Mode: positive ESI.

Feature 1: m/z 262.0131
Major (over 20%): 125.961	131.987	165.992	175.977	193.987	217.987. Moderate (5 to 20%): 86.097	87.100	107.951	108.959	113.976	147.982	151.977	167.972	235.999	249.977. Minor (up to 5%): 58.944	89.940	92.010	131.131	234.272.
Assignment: Likely inorganic or metal-containing ion. Confidence 0.80. Eluted at 183 s.

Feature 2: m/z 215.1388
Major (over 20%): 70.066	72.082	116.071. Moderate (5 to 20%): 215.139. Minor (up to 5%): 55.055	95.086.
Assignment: [M+H]+ of C10H18N2O3; probably Valylproline, CC(C)C(N)C(=O)N1CCCC1C(=O)O or a near isomer. Class: Carboxylic acids and derivatives. Confidence 0.77. Eluted at 184 s.
Possible structures for C10H18N2O3 [M+H]+ (probability): Valylproline, CC(C)C(N)C(=O)N1CCCC1C(=O)O: 0.77; something else: 0.23
Peak formulas, by exact mass: 70.066 = C4H8N+; 72.082 = C4H10N+; 116.071 = C5H10NO2+ loss of C5H9NO; 215.139 = C10H19N2O3+ (precursor)

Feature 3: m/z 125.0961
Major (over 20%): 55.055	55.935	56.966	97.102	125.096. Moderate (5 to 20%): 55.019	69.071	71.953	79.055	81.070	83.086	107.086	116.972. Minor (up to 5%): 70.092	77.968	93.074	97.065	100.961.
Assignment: The ion is C8H13O+. Some main peaks are unassigned, so the spectrum may be mixed. Eluted at 184 s.

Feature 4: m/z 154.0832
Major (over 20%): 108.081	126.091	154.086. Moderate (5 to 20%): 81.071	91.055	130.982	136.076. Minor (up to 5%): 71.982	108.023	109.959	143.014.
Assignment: C8H12NO2+; most likely C8H11NO2 as [M+H]+. No structure assigned. Confidence 0.70. Eluted at 185 s.
Peak formulas, by exact mass: 81.071 = C6H9+ loss of C2H3NO2; 91.055 = C7H7+ loss of CH5NO2; 108.081 = C7H10N+ loss of CH2O2; 126.091 = C7H12NO+ loss of CO; 136.076 = C8H10NO+ loss of H2O; 154.086 = C8H12NO2+ (precursor)

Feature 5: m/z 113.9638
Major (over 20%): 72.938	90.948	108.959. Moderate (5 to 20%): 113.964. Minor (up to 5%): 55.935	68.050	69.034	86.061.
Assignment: Likely iron adduct ion: FeC2H4NO+. Confidence 0.97. Eluted at 186 s.

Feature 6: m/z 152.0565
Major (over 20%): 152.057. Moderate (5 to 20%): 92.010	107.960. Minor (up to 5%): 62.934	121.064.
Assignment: Tentative composition C5H6N5O+. This scan alone may not settle the call. Eluted at 189 s.

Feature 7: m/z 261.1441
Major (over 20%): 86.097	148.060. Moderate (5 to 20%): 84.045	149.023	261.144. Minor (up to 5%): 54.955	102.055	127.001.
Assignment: [M+H]+ of C11H20N2O5; probably Leu-Glu, CC(C)CC(N)C(=O)NC(CCC(=O)O)C(=O)O or a near isomer. Confidence 0.88. Eluted at 193 s.
Possible structures for C11H20N2O5 [M+H]+ (probability): Leu-Glu, CC(C)CC(N)C(=O)NC(CCC(=O)O)C(=O)O: 0.88; something else: 0.12
Peak formulas, by exact mass: 84.045 = C4H6NO+; 86.097 = C5H12N+; 148.060 = C5H10NO4+; 261.144 = C11H21N2O5+ (precursor)

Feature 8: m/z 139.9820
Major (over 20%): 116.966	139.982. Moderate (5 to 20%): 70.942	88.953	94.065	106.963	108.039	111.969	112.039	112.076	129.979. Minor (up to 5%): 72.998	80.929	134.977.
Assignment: Likely inorganic or metal-containing ion. Confidence 0.65. Eluted at 193 s.

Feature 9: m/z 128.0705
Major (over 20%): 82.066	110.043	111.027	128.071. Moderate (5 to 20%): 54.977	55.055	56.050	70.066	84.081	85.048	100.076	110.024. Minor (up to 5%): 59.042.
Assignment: The ion is C6H10NO2+. May be an in-source fragment. Eluted at 193 s.

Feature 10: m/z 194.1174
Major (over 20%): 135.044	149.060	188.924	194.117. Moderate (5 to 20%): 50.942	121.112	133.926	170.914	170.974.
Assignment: The ion is C11H16NO2+. Eluted at 195 s.

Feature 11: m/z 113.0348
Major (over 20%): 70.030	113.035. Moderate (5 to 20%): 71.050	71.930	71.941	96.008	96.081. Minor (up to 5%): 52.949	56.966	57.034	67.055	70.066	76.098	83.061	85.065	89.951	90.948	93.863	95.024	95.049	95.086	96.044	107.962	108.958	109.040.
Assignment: [M+H]+ of C4H4N2O2, probably Uracil, O=c1cc[nH]c(=O)[nH]1. Eluted at 197 s.

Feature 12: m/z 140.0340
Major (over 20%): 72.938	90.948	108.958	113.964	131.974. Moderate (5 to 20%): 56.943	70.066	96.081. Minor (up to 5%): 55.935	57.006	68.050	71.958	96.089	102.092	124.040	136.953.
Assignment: Tentative composition C6H6NO3+. This scan alone may not settle the call. Some main peaks are unassigned, so the spectrum may be mixed. Eluted at 197 s.

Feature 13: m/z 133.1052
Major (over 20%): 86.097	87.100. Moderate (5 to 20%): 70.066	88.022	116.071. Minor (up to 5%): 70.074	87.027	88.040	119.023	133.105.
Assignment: Tentative composition C6H14NO2+. The selected precursor is its M+1 isotope peak. Eluted at 199 s.

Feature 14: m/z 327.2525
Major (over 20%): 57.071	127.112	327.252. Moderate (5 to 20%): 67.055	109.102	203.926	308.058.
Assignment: Tentative composition C19H35O4+. Eluted at 200 s.
Peak formulas, by exact mass: 57.071 = C4H9+; 67.055 = C5H7+; 109.102 = C8H13+; 127.112 = C8H15O+; 327.252 = C19H35O4+ (precursor)

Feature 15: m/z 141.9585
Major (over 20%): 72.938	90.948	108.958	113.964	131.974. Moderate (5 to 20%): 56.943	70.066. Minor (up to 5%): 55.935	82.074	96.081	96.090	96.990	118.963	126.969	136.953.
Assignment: Likely inorganic or metal-containing ion. Confidence 0.80. Eluted at 202 s.

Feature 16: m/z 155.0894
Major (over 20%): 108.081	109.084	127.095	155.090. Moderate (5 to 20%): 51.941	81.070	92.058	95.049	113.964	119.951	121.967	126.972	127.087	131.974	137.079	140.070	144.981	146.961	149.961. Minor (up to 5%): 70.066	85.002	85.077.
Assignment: The ion is C8H12NO2+. The selected precursor is its M+1 isotope peak. Eluted at 205 s.

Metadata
Mass spectrometer: Q Exactive
Method: iterative inclusion list acquisition
Material: sewage sludge
Data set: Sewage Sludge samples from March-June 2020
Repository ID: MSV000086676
